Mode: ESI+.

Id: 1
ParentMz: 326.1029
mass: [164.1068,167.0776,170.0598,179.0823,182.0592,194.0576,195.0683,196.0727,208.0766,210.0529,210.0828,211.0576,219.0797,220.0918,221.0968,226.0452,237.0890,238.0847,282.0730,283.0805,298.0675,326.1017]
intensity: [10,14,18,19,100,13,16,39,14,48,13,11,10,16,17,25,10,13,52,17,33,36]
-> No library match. No confident formula. Eluted at 138 s.

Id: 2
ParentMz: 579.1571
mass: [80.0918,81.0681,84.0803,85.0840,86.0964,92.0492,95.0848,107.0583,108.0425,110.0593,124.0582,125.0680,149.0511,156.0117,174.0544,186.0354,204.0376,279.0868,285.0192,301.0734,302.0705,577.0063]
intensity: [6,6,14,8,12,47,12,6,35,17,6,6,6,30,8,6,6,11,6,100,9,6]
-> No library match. No confident formula. Small ions: 110.0593 C6H8NO+, 92.0492 C6H6N+, 84.0803 C5H10N+. Eluted at 142 s.

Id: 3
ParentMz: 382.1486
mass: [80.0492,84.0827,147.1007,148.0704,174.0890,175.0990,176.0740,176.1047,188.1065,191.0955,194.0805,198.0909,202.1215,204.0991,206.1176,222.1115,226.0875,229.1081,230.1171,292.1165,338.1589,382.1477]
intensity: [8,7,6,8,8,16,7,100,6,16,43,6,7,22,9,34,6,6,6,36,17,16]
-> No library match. No confident formula. Small ions: 147.1007 C7H15O3+, 80.0492 C5H6N+. Eluted at 142 s.

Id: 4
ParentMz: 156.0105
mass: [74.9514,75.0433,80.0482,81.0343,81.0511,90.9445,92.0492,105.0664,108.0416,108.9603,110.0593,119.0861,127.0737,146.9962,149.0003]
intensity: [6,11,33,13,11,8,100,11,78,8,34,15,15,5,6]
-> The ion is C6H6NO2S+. A better scan would help confirm this. Much of the strong signal is not assigned to this ion. Eluted at 143 s.

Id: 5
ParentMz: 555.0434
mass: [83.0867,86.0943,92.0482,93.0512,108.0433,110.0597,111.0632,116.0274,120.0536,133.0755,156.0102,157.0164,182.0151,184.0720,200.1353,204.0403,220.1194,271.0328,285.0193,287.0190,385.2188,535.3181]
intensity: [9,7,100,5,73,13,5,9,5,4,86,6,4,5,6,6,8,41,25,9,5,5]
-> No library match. No confident formula. Small ions: 110.0597 C6H8NO+, 92.0482 C6H6N+. Eluted at 143 s.

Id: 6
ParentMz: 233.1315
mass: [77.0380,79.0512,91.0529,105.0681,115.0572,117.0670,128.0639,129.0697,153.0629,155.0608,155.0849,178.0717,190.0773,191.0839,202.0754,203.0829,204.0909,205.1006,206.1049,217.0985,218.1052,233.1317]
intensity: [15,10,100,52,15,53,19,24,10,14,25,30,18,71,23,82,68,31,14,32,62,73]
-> The ion is C18H17+. A better scan would help confirm this. Eluted at 149 s.

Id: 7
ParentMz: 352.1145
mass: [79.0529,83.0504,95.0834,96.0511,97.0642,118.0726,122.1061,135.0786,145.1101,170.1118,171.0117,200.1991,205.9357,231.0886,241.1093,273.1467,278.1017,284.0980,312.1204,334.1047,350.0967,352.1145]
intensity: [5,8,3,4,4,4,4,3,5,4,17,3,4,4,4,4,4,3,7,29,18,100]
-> The ion is C18H19NNaO5+. This ion alone may not settle the call. Eluted at 151 s.

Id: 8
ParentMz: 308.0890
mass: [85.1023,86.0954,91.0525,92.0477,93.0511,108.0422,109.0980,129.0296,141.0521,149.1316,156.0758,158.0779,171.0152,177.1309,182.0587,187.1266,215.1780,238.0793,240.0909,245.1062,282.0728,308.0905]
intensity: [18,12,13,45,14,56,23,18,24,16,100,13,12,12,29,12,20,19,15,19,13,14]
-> Tentative composition C16H15NNaO4+. This ion alone may not settle the call. Eluted at 158 s.

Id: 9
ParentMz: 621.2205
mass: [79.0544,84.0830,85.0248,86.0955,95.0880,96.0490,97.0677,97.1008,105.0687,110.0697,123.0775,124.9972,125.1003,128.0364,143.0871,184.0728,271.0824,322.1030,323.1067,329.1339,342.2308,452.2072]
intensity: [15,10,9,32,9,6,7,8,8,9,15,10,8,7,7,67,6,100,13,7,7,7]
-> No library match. No confident formula. Small ions: 110.0697 C5H8N3+, 86.0955 C5H12N+, 79.0544 C6H7+. Eluted at 160 s.

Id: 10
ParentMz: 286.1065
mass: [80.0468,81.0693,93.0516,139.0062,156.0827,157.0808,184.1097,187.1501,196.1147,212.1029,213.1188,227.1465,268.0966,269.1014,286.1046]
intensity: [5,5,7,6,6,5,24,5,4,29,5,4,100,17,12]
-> Tentative composition C16H16NO4+. A better scan would help confirm this. Eluted at 165 s.

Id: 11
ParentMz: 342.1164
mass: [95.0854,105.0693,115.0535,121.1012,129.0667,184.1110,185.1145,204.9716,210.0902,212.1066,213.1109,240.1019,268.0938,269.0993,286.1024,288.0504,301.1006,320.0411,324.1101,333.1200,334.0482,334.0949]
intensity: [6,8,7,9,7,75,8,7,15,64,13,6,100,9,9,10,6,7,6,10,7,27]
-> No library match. No confident formula. Small ions: 121.1012 C9H13+, 115.0535 C9H7+, 105.0693 C8H9+. Eluted at 165 s.

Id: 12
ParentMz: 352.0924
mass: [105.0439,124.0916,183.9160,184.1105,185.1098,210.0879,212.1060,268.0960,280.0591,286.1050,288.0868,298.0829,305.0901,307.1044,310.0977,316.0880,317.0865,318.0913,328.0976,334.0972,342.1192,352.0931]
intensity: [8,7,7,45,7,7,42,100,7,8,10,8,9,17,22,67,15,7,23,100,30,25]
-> Tentative composition C18H19KNO4+. A better scan would help confirm this. Eluted at 165 s.

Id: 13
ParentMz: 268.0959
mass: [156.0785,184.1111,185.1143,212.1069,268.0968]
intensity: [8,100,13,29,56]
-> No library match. Candidate ion formulas, none certain: C16H14NO3+ (46% of fragment height). If right, neutral C16H13NO3, [M+H]+. Eluted at 166 s.

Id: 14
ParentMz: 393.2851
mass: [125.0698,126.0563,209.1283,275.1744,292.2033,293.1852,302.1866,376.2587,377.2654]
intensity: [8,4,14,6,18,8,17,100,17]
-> [M+NH4]+ of C21H33N3O3; best candidate, uncertain: CC(C)(C)C(=O)Nc1cc(NC(=O)C(C)(C)C)cc(NC(=O)C(C)(C)C)c1. Class: Benzene and substituted derivatives. Confidence 0.65. Eluted at 166 s.
Possible structures for C21H33N3O3 [M+NH4]+ (probability): CC(C)(C)C(=O)Nc1cc(NC(=O)C(C)(C)C)cc(NC(=O)C(C)(C)C)c1 (0.65) | N-[3,5-bis(2-methylbutanoylamino)phenyl]-2-methylbutanamide, CCC(C)C(=O)Nc1cc(NC(=O)C(C)CC)cc(NC(=O)C(C)CC)c1 (0.05) | other (0.30)

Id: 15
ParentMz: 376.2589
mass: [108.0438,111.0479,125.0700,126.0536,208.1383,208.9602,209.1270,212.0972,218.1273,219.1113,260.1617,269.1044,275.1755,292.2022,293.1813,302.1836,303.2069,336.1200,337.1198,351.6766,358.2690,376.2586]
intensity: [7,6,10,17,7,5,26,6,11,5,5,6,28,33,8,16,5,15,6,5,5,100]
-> Assigned ions: 209.1270 C11H17N2O2+, 126.0536 C6H8NO2+. Tentative composition C21H34N3O3+. Confidence 0.58. Eluted at 167 s.
Possible structures for C21H33N3O3 [M+H]+ (probability): CC(C)(C)C(=O)Nc1cc(NC(=O)C(C)(C)C)cc(NC(=O)C(C)(C)C)c1 (0.38) | other (0.62)

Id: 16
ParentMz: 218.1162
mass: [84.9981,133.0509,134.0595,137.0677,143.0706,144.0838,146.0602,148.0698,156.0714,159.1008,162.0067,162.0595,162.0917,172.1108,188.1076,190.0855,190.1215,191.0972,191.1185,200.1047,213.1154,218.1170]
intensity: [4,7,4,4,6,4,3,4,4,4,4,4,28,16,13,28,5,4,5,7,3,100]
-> Main product ions: 200.1047 C13H14NO+, 190.1215 C12H16NO+, 190.0855 C11H12NO2+, 172.1108 C12H14N+, 134.0595 C8H8NO+. Tentative composition C13H16NO2+. Eluted at 168 s.

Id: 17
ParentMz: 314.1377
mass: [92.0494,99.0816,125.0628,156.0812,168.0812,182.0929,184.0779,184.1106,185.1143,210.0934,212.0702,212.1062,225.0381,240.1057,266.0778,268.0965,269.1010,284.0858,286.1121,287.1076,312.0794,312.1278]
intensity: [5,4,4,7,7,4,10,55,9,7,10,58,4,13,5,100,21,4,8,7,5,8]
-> The ion is C18H20NO4+. A better scan would help confirm this. Eluted at 177 s.

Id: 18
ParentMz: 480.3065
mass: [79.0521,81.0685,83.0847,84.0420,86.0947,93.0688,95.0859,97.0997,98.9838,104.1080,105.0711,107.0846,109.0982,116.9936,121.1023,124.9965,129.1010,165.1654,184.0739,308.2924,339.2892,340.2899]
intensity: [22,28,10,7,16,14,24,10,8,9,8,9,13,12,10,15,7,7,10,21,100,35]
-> Peaks explained: 308.2924 C20H38NO+, 95.0859 C7H11+, 81.0685 C6H9+. The ion is C23H47NO7P+. Eluted at 179 s.

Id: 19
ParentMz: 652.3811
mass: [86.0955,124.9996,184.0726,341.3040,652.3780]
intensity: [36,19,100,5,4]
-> Fragment formulas: 341.3040 C21H41O3+, 86.0955 C5H12N+. Tentative composition C31H59NO11P+. Eluted at 185 s.

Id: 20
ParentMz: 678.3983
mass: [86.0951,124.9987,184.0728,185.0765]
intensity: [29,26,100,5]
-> Tentative composition C33H61NO11P+. Eluted at 195 s.

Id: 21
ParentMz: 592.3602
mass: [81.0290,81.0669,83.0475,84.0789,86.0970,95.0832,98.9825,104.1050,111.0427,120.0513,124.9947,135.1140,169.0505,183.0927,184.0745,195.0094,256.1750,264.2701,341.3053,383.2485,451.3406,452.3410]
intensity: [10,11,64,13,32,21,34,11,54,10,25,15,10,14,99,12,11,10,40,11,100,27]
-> Tentative composition C29H55NO9P+. A better scan would help confirm this. Confidence 0.71. Eluted at 207 s.

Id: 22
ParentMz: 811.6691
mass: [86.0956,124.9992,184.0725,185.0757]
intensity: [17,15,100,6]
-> Likely the lipid SM 42:3;O2 (C47H91N2O6P, [M+H]+). Confidence 0.77. Eluted at 234 s.

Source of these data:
Instrument: maXis
Sample: run type: blank
Study: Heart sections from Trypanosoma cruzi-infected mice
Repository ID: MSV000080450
